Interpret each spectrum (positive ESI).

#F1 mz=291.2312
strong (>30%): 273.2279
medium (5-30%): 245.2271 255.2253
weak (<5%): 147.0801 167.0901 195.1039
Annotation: Best ion formula, uncertain: C19H31O2+. Some main peaks are unassigned, so the spectrum may be mixed. RT = 18.0 min

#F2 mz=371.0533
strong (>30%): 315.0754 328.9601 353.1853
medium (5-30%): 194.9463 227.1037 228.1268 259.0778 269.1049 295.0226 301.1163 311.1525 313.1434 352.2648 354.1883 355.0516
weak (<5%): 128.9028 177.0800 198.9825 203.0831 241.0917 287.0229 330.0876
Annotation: Likely metal adduct ion. This scan alone may not settle the call. RT = 18.0 min

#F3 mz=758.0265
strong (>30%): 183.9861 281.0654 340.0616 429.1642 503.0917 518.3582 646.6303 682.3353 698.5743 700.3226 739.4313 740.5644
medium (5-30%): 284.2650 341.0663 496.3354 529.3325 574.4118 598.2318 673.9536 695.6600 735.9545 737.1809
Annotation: Likely siloxane background ion. This scan alone may not settle the call. RT = 18.0 min

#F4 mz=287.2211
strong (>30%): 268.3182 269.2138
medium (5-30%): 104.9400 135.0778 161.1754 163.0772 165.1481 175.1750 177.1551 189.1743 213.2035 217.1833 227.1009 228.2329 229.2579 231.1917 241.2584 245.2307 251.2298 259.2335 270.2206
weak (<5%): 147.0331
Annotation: Best ion formula, uncertain: C16H31O4+. Some main peaks are unassigned, so the spectrum may be mixed. RT = 18.1 min

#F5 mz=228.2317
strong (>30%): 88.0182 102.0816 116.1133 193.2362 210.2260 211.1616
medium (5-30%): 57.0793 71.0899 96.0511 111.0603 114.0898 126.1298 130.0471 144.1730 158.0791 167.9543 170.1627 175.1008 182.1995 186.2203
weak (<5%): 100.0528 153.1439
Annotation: Best ion formula, uncertain: C14H30NO+. This scan alone may not settle the call. Some main peaks are unassigned, so the spectrum may be mixed. RT = 18.1 min

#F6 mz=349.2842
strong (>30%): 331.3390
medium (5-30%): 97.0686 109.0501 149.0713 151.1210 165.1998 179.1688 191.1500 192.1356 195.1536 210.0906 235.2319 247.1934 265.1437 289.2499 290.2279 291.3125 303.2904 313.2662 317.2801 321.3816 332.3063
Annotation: Best ion formula, uncertain: C21H37N2O2+. This scan alone may not settle the call. Some main peaks are unassigned, so the spectrum may be mixed. RT = 18.1 min

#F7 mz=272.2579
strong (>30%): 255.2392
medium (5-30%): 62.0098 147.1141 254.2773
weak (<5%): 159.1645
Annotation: Composition C16H34NO2+; not identified further. This scan alone may not settle the call. Some main peaks are unassigned, so the spectrum may be mixed. RT = 18.2 min

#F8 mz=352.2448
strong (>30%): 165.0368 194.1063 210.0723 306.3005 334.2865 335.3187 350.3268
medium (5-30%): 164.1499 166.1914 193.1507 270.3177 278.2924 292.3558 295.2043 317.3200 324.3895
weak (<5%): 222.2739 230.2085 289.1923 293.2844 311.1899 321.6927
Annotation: Best ion formula, uncertain: C18H35NNaO4+. This scan alone may not settle the call. Some main peaks are unassigned, so the spectrum may be mixed. RT = 18.3 min

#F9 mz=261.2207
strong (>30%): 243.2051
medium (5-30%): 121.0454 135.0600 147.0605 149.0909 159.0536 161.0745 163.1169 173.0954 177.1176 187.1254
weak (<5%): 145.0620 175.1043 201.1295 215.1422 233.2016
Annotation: Best ion formula, uncertain: C18H29O+. This scan alone may not settle the call. Some main peaks are unassigned, so the spectrum may be mixed. RT = 18.3 min

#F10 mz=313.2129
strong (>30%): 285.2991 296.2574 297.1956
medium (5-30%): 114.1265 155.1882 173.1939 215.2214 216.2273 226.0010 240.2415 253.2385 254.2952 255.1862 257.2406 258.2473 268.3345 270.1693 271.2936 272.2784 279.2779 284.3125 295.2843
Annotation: Best ion formula, uncertain: C19H30NaO2+. Another ion of the same compound would help confirm this. RT = 18.3 min

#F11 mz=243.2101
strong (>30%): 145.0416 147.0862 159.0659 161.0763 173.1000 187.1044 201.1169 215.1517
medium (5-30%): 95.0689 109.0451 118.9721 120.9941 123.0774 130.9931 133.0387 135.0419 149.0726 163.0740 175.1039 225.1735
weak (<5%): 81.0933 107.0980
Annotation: Composition C18H27+; not identified further. Another ion of the same compound would help confirm this. Some main peaks are unassigned, so the spectrum may be mixed. RT = 18.4 min

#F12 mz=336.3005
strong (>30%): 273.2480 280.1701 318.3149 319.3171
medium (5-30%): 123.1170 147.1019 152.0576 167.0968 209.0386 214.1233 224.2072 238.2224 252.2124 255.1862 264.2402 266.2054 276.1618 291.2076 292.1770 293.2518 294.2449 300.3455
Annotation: Low-mass fragments fit 123.1170 C9H15+. RT = 18.4 min

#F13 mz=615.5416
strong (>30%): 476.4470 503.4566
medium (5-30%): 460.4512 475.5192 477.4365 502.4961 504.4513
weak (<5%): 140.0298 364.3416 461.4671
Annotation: Likely inorganic or metal-containing ion. This scan alone may not settle the call. RT = 18.5 min

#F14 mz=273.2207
strong (>30%): 273.2216 [precursor]
weak (<5%): 109.1013 [C8H13+] 119.0850 [C9H11+] 147.1170 [C11H15+] 148.1207 159.1175 [C12H15+] 196.1116 199.1494 203.1431 [C14H19O+ (loss of C5H10)] 217.1594 [C15H21O+ (loss of C4H8)] 232.1702 255.2109 [C19H27+ (loss of H2O)] 256.2142
Annotation: C19H29O+; most likely C19H28O as [M+H]+. No structure assigned. RT = 18.5 min

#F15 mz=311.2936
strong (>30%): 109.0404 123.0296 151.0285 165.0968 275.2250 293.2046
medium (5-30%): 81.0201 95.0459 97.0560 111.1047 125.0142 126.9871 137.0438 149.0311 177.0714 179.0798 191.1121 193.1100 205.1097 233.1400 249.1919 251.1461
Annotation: Best ion formula, uncertain: C20H39O2+. Some main peaks are unassigned, so the spectrum may be mixed. RT = 18.6 min

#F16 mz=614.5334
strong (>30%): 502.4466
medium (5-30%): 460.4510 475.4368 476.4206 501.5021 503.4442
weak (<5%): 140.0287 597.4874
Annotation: Likely inorganic or metal-containing ion. This scan alone may not settle the call. RT = 18.7 min

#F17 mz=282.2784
strong (>30%): 282.2794 [precursor]
medium (5-30%): 97.1011 [C7H13+] 111.1169 [C8H15+] 114.0915 [C6H12NO+] 135.1171 [C10H15+] 149.1328 [C11H17+] 247.2425 [C18H31+ (loss of H2O + NH3)] 265.2531 [C18H33O+ (loss of NH3)]
weak (<5%): 95.0854 [C7H11+] 100.0756 [C5H10NO+] 109.1012 [C8H13+] 111.0805 [C7H11O+] 121.1013 [C9H13+] 123.1170 [C9H15+] 128.1071 [C7H14NO+] 139.1120 [C9H15O+] 142.1229 [C8H16NO+] 156.1386 [C9H18NO+] 163.1485 177.1639 252.2689 [C17H34N+ (loss of CH2O)] 264.2691 [C18H34N+ (loss of H2O)]
Annotation: A weak lead: FA 18:1 amide, C18H35NO, [M+H]+. RT = 18.8 min

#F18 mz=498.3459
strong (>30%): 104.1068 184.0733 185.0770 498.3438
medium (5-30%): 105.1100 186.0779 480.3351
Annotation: Best ion formula, uncertain: C24H51NO7P+. The selected precursor is its M+2 isotope peak. RT = 18.9 min

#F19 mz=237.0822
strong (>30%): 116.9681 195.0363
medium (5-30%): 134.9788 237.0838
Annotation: Probably not a sample metabolite as such: calcium adduct ion, CaC8H21O3S+. RT = 18.9 min

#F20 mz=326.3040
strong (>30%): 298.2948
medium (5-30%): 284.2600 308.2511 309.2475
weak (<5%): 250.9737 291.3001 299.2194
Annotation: Best ion formula, uncertain: C20H40NO2+. This scan alone may not settle the call. Some main peaks are unassigned, so the spectrum may be mixed. RT = 19.1 min

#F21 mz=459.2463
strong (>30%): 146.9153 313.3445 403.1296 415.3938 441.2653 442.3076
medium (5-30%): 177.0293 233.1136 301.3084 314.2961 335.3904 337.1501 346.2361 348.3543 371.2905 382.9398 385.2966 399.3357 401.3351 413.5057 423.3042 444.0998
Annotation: Best ion formula, uncertain: C21H41NaO7P+. This scan alone may not settle the call. RT = 19.1 min

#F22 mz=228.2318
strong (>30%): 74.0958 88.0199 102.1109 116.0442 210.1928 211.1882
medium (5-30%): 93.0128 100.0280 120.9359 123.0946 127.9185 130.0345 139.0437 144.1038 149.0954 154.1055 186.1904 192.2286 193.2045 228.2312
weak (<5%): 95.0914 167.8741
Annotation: Best ion formula, uncertain: C14H30NO+. This scan alone may not settle the call. Some main peaks are unassigned, so the spectrum may be mixed. RT = 19.2 min

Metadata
Organism or sample type: Homo sapiens
MS platform: LTQ Orbitrap Velos
Sample metadata: material: Calu-3 2B4 cells; treatment: mock infection; time: 7 hours; method: lipidomics, positive mode
Study: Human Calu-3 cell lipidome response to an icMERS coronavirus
